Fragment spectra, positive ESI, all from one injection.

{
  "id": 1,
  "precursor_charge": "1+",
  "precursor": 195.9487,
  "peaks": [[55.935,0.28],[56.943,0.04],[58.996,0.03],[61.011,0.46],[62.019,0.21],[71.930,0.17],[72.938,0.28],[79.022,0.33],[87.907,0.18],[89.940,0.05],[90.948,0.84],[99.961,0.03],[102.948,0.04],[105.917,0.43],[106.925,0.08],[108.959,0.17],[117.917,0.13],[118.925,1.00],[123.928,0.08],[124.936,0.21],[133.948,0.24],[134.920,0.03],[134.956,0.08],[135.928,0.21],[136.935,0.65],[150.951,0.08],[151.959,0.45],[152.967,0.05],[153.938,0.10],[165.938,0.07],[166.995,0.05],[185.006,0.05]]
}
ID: Reads as inorganic or metal-containing ion. Elutes at 1.1 min.

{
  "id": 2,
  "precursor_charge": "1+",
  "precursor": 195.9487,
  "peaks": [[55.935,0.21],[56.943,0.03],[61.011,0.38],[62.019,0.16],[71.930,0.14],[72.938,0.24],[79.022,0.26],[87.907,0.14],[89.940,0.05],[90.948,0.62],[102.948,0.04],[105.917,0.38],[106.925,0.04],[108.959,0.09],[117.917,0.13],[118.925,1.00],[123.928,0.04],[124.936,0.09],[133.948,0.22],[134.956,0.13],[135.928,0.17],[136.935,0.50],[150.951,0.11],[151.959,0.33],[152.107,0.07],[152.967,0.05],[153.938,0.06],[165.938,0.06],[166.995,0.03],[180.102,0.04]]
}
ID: Reads as inorganic or metal-containing ion. Elutes at 0.9 min.

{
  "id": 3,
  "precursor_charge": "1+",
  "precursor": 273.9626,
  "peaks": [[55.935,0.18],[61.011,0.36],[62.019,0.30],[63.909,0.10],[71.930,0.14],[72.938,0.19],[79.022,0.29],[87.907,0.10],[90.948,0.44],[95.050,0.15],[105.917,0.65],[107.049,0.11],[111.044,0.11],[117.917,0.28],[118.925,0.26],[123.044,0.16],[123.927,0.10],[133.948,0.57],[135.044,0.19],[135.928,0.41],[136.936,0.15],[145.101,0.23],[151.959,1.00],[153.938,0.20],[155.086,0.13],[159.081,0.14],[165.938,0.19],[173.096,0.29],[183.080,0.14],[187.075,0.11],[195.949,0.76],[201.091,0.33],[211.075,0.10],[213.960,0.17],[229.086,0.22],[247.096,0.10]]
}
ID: Reads as inorganic or metal-containing ion. Elutes at 1.1 min.

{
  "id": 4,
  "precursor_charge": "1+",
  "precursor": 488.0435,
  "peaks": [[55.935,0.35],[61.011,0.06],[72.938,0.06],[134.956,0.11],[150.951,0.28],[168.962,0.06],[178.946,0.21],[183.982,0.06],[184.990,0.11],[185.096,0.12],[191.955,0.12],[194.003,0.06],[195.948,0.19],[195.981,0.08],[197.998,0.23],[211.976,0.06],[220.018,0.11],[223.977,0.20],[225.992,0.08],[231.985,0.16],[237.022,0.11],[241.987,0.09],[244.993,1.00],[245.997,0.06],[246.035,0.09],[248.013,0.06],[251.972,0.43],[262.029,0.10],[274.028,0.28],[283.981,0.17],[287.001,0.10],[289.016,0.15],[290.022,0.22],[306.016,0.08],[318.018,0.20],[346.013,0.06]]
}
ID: Likely iron adduct ion: FeC18H24O10S+. Elutes at 1.0 min.

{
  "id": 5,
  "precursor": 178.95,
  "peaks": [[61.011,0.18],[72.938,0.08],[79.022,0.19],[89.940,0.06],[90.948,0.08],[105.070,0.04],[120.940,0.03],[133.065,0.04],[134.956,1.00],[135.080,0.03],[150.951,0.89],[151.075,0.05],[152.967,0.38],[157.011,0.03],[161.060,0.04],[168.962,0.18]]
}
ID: Reads as inorganic or metal-containing ion. Elutes at 1.0 min.

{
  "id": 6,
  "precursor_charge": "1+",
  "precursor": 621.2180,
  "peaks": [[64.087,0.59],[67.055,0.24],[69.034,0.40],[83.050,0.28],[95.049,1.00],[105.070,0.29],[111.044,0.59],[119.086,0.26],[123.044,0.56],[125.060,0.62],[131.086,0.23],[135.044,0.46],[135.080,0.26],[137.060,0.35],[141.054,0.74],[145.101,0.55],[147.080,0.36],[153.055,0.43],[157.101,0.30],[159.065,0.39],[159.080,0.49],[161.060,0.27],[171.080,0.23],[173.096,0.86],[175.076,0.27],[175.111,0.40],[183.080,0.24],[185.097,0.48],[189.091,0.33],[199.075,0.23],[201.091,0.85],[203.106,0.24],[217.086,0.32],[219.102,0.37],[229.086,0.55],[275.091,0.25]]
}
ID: Low-mass fragments fit 159.080 C11H11O+, 159.065 C7H11O4+, 157.101 C12H13+, 153.055 C8H9O3+, 147.080 C10H11O+, 145.101 C11H13+, 141.054 C7H9O3+, 137.060 C8H9O2+, 135.080 C9H11O+, 131.086 C10H11+, 125.060 C7H9O2+, 123.044 C7H7O2+, 119.086 C9H11+, 111.044 C6H7O2+, 105.070 C8H9+, 95.049 C6H7O+, 83.050 C5H7O+. Formula: undetermined. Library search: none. Elutes at 1.0 min.

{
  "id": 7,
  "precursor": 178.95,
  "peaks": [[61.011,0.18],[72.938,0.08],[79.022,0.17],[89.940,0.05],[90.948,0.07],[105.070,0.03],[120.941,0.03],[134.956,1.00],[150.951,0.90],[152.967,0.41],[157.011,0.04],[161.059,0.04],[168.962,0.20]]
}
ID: Reads as inorganic or metal-containing ion. Elutes at 1.1 min.

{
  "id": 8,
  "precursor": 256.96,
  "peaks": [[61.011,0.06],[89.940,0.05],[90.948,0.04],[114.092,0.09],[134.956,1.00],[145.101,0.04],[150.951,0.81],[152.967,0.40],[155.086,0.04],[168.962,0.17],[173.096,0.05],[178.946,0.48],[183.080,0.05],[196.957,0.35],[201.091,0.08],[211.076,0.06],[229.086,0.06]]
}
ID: Reads as inorganic or metal-containing ion. Elutes at 1.1 min.

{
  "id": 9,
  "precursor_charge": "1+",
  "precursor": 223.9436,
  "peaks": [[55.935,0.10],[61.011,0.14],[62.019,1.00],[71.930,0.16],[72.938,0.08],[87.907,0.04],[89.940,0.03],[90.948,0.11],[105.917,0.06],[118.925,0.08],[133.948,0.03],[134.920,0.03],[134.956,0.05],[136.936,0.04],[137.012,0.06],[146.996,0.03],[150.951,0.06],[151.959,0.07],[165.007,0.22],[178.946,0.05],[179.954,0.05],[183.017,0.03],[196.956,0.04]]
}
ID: Reads as inorganic or metal-containing ion. Elutes at 0.9 min.

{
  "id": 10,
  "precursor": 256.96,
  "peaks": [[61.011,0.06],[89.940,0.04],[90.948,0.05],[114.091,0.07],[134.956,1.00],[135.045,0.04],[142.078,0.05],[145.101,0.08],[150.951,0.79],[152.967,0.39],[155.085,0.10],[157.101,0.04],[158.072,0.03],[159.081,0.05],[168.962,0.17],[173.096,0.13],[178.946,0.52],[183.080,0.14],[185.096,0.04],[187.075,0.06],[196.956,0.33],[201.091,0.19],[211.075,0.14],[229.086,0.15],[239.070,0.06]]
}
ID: Reads as inorganic or metal-containing ion. Elutes at 1.0 min.

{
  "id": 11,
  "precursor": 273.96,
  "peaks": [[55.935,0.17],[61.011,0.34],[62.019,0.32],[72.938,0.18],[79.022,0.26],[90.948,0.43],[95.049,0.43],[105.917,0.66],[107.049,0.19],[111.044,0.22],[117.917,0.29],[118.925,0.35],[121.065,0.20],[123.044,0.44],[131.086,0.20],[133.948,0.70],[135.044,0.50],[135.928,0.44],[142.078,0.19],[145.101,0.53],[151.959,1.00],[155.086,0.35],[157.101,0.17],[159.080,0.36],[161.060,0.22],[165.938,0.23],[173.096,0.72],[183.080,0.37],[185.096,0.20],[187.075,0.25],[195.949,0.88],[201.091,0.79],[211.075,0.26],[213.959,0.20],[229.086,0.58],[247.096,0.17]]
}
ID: Reads as inorganic or metal-containing ion. A better scan would help confirm this. Elutes at 1.0 min.

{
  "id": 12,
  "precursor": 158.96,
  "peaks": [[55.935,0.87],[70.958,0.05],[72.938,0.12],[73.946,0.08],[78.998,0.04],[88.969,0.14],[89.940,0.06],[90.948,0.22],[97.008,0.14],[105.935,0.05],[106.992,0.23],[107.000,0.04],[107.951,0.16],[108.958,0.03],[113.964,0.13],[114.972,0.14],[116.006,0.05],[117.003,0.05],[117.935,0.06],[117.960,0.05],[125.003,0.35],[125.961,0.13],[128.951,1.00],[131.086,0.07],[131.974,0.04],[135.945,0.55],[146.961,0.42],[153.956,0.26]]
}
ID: Reads as inorganic or metal-containing ion. Elutes at 1.1 min.

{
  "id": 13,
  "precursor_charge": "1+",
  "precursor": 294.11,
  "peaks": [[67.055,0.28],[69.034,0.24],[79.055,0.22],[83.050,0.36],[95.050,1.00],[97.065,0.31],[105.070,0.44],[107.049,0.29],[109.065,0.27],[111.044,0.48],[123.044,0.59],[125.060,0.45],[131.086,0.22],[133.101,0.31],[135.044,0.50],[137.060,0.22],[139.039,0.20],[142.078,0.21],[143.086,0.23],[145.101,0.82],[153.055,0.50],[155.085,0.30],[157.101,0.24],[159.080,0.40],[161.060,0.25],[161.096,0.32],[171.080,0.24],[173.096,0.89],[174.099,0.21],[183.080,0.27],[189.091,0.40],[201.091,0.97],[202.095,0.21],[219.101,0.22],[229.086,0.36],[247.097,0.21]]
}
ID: Low-mass fragments fit 157.101 C12H13+, 155.085 C12H11+, 153.055 C8H9O3+, 145.101 C11H13+, 143.086 C11H11+, 139.039 C7H7O3+, 137.060 C8H9O2+, 133.101 C10H13+, 131.086 C10H11+, 125.060 C7H9O2+, 123.044 C7H7O2+, 111.044 C6H7O2+, 109.065 C7H9O+, 107.049 C7H7O+, 105.070 C8H9+, 97.065 C6H9O+, 95.050 C6H7O+. Formula: undetermined. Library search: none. Elutes at 0.9 min.

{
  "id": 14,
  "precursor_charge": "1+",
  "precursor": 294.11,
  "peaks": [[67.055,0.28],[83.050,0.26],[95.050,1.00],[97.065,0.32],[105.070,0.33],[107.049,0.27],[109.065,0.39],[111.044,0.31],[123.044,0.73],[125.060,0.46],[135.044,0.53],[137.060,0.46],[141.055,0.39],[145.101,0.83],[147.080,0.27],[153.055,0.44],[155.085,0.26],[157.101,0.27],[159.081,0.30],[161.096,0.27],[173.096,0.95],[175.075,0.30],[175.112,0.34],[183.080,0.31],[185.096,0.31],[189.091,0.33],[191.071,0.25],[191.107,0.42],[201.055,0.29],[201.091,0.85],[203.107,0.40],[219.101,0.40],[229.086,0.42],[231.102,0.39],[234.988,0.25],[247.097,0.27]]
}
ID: Low-mass fragments fit 157.101 C12H13+, 155.085 C12H11+, 153.055 C8H9O3+, 145.101 C11H13+, 141.055 C7H9O3+, 137.060 C8H9O2+, 125.060 C7H9O2+, 123.044 C7H7O2+, 111.044 C6H7O2+, 109.065 C7H9O+, 107.049 C7H7O+, 105.070 C8H9+, 97.065 C6H9O+, 95.050 C6H7O+, 83.050 C5H7O+. Formula: undetermined. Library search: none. Elutes at 1.1 min.

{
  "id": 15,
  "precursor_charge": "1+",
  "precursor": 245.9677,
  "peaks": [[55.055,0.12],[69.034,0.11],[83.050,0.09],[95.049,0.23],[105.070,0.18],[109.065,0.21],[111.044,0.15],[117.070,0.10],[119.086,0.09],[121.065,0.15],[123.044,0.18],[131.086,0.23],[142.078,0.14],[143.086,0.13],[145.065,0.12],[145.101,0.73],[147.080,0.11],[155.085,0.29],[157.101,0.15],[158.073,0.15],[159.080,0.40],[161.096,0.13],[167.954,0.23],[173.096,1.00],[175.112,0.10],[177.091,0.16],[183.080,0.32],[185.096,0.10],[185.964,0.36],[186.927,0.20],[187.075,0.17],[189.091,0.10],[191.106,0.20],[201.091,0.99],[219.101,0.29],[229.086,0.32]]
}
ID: Reads as inorganic or metal-containing ion. A better scan would help confirm this. Elutes at 0.9 min.

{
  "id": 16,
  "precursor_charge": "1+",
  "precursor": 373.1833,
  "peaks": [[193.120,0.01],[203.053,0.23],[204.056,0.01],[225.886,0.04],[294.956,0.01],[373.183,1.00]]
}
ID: Formula: undetermined. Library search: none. Elutes at 1.0 min.

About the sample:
Sample origin: Euphorbiaceae
Mass spectrometer: Q-Exactive Plus
Preparation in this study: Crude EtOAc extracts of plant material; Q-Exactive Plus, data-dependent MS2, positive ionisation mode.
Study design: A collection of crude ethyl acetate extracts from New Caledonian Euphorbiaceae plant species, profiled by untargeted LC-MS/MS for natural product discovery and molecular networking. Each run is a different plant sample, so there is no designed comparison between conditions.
Method: Q-Exactive Plus, ddMS2, positive mode
Setting: New Caledonia
Material: plant crude extract
Extract: ethyl acetate
Data set: New Caledonian Euphorbiaceae part1
